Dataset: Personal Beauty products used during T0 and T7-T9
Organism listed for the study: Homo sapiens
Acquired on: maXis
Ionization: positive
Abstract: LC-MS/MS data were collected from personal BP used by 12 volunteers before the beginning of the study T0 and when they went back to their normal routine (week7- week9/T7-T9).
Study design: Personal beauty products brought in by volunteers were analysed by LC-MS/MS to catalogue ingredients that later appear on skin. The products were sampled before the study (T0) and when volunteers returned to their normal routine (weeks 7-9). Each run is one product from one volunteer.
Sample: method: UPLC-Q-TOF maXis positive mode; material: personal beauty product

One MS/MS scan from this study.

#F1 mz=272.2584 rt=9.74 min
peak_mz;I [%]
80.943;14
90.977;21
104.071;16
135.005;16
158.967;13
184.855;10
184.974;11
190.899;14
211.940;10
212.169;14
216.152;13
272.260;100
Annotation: Best ion formula, uncertain: C16H34NO2+.
